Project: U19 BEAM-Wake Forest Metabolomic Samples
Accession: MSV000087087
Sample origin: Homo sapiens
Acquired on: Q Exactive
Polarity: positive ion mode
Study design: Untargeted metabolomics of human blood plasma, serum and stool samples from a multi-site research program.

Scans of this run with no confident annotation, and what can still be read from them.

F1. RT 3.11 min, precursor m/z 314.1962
107.049	100	C7H7O+
133.065	67	C9H9O+
99.044	45	C5H7O2+
219.102	28	C13H15O3+ (loss of C3H13NO2)
95.086	24	C7H11+
173.096	22
237.112	21	C13H17O4+ (loss of C3H11NO)
191.107	19
125.060	17	C7H9O2+
183.102	16	C10H15O3+
149.060	16	C9H9O2+
279.159	12	C16H23O4+ (loss of H2O + NH3)
123.081	12
126.092	12	C7H12NO+
107.086	12	C8H11+
71.049	12	C4H7O+
111.081	12	C7H11O+
141.091	11	C8H13O2+
ID: Tentative composition C16H28NO5+. The call may need more than this one scan.

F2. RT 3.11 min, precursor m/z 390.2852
149.023	100	C8H5O3+
309.206	29	C18H29O4+ (loss of C2H11NO2)
291.195	28	C18H27O3+ (loss of C2H13NO3)
99.044	24	C5H7O2+
85.065	23	C5H9O+
209.154	21	C13H21O2+
167.107	20	C10H15O2+
123.081	19
125.096	19	C8H13O+
109.065	18	C7H9O+
153.091	16	C9H13O2+
71.086	16	C5H11+
107.086	14	C8H11+
57.070	12	C4H9+
273.185	12	C18H25O2+
121.101	12	C9H13+
143.107	11	C8H15O2+
165.091	11	C10H13O2+
ID: Tentative composition C20H40NO6+. A better scan would help confirm this.

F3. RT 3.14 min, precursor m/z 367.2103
367.209	100	precursor
99.044	17	C5H7O2+
349.199	13	C18H30NaO5+ (loss of H2O)
109.065	12	C7H9O+
251.126	12	C12H20NaO4+
123.081	10
165.091	9	C10H13O2+
95.049	9	C6H7O+
183.102	9	C10H15O3+
107.086	9	C8H11+
153.091	9	C9H13O2+
149.096	8	C10H13O+
135.081	8	C9H11O+
125.096	8	C8H13O+
85.065	7	C5H9O+
93.070	7	C7H9+
127.076	7	C7H11O2+
331.191	7
ID: Tentative composition C18H32NaO6+.

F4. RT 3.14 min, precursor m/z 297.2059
99.044	100	C5H7O2+
95.086	65	C7H11+
175.112	59
133.101	56	C10H13+
125.060	49	C7H9O2+
93.070	47	C7H9+
135.081	46	C9H11O+
161.132	45	C12H17+
71.049	43	C4H7O+
121.101	41	C9H13+
107.086	41	C8H11+
81.070	40	C6H9+
125.096	40	C8H13O+
193.123	40	C12H17O2+
123.081	40
261.185	39	C17H25O2+ (loss of 2 H2O)
111.081	38	C7H11O+
99.080	36	C6H11O+
ID: Likely formula C17H28O4 ([M+H]+, ion C17H29O4+).
Possible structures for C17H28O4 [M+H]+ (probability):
  Albocycline K3, CC1=CC=CC(C)(O)CCC(=O)OC(C)C(C)CCC1O: 11%
  2,3-dihydrocineromycin B, CC1=CCCC(C)C(C)OC(=O)CCC(C)(O)C=CC1O: 7%
  other: 82%

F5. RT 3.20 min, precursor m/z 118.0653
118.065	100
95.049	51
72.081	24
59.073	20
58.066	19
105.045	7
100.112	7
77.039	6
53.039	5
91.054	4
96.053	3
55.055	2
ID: Ion formula C8H8N+; adduct and structure open.

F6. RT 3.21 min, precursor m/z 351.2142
351.214	100	precursor
99.044	6	C5H7O2+
109.065	6	C7H9O+
333.204	5	C18H30NaO4+ (loss of H2O)
123.081	5
125.096	5	C8H13O+
235.094	4	C11H16NaO4+
251.126	3	C12H20NaO4+
95.086	3	C7H11+
107.086	3	C8H11+
135.081	3	C9H11O+
81.070	3	C6H9+
85.065	2	C5H9O+
93.070	2	C7H9+
149.096	2	C10H13O+
153.091	2	C9H13O2+
99.080	2	C6H11O+
97.065	2	C6H9O+
ID: Likely formula C18H32O5 ([M+Na]+, ion C18H32NaO5+). This ion alone may not settle the call.

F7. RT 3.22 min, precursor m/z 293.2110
241.143	100
99.044	99	C5H7O2+
259.154	97
107.086	83	C8H11+
95.086	76	C7H11+
123.081	70
121.101	69	C9H13+
93.070	61	C7H9+
109.101	60	C8H13+
167.143	60	C11H19O+
139.112	59	C9H15O+
203.128	54
149.133	51	C11H17+
153.091	47	C9H13O2+
109.065	45	C7H9O+
125.096	43	C8H13O+
81.070	43	C6H9+
133.102	43	C10H13+
ID: Ion formula C18H29O3+; adduct and structure open.

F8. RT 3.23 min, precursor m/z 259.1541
225.149	100
121.101	62	C9H13+
95.086	54	C7H11+
139.112	49	C9H15O+
207.138	48
181.123	39	C11H17O2+ (loss of C2H6O3)
101.060	37	C5H9O2+
241.144	33	C13H21O4+ (loss of H2O)
129.055	28	C6H9O3+
203.128	24	C10H19O4+ (loss of C3H4O)
259.154	23	precursor
93.070	23	C7H9+
81.070	23	C6H9+
223.133	21	C13H19O3+ (loss of 2 H2O)
163.112	20	C11H15O+ (loss of C2H8O4)
243.159	20
111.081	18	C7H11O+
99.044	17	C5H7O2+
ID: Tentative composition C13H23O5+.

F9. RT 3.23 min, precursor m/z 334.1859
257.128	100
299.149	85	C15H23O6+ (loss of H2O + NH3)
303.134	62
285.124	51
99.044	48	C5H7O2+
95.049	28	C6H7O+
133.102	25	C10H13+
225.112	25	C12H17O4+
97.065	22	C6H9O+
111.081	17	C7H11O+
157.086	17	C8H13O3+
161.096	17	C11H13O+
300.152	16
189.091	15	C12H13O2+
93.070	14	C7H9+
281.139	14	C15H21O5+ (loss of 2 H2O + NH3)
95.086	14	C7H11+
81.070	14	C6H9+
ID: Ion formula C15H28NO7+; adduct and structure open. A better scan would help confirm this.

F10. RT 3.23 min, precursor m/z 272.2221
127.076	100	C7H11O2+
141.091	55	C8H13O2+
153.091	47
209.154	43	C13H21O2+ (loss of C2H9NO)
99.044	43	C5H7O2+
133.102	36	C10H13+
233.079	33
123.081	32
95.086	31	C7H11+
119.086	30	C9H11+
169.086	28
109.101	27	C8H13+
83.049	25	C5H7O+
81.070	22	C6H9+
93.070	21	C7H9+
97.065	21	C6H9O+
109.065	21	C7H9O+
191.143	21	C13H19O+ (loss of C2H11NO2)
ID: Likely formula C15H26O3 ([M+NH4]+, ion C15H30NO3+).

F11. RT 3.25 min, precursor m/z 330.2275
167.143	100	C11H19O+
151.076	55	C9H11O2+
149.133	51	C11H17+
107.086	29	C8H11+
137.060	26	C8H9O2+
295.190	25	C17H27O4+ (loss of H2O + NH3)
95.086	23	C7H11+
277.180	23	C17H25O3+ (loss of 2 H2O + NH3)
95.049	23	C6H7O+
125.096	21	C8H13O+
125.060	21	C7H9O2+
93.070	20	C7H9+
109.101	17	C8H13+
71.049	16	C4H7O+
189.091	16
213.112	16	C11H17O4+
287.128	15
149.060	15	C9H9O2+
ID: Likely formula C17H28O5 ([M+NH4]+, ion C17H32NO5+).

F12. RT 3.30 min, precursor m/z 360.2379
99.044	100	C5H7O2+
307.190	60	C18H27O4+ (loss of 2 H2O + NH3)
125.096	55	C8H13O+
325.165	53
107.086	47	C8H11+
123.081	44
143.107	43	C8H15O2+
95.049	42	C6H7O+
325.201	41	C18H29O5+ (loss of H2O + NH3)
59.050	39	C3H7O+
153.091	39	C9H13O2+
101.060	38	C5H9O2+
95.086	32	C7H11+
71.049	31	C4H7O+
309.206	30
289.180	30	C18H25O3+ (loss of H9NO3)
125.060	28	C7H9O2+
97.065	28	C6H9O+
ID: Likely formula C18H30O6 ([M+NH4]+, ion C18H34NO6+).

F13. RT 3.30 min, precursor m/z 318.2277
148.076	100	C9H10NO+
166.086	98	C9H12NO2+
169.086	88	C9H13O3+
255.159	79	C14H23O4+ (loss of C2H9NO)
194.082	56
283.154	55
227.128	55
163.112	43	C11H15O+
99.044	41	C5H7O2+
95.086	34	C7H11+
241.143	33	C13H21O4+ (loss of C3H11NO)
209.154	29	C13H21O2+
97.065	28	C6H9O+
143.071	28	C7H11O3+
101.060	27	C5H9O2+
223.133	27	C13H19O3+ (loss of C3H13NO2)
273.159	26
123.081	24
ID: Tentative composition C16H32NO5+.

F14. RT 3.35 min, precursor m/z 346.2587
60.045	100	C2H6NO+
99.044	33	C5H7O2+
125.096	29	C8H13O+
107.086	19	C8H11+
59.050	17	C3H7O+
293.175	15
311.185	14
155.107	14	C9H15O2+
225.112	13
125.060	13	C7H9O2+
346.259	12	precursor
123.081	12
95.086	12	C7H11+
71.049	11	C4H7O+
81.070	10	C6H9+
93.070	10	C7H9+
143.107	10	C8H15O2+
293.211	9	C18H29O3+ (loss of 2 H2O + NH3)
ID: Tentative composition C18H36NO5+. A better scan would help confirm this.

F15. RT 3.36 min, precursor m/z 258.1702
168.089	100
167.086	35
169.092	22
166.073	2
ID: Ion formula C13H24NO4+; adduct and structure open. A better scan would help confirm this. Much of the strong signal is not assigned to this ion.
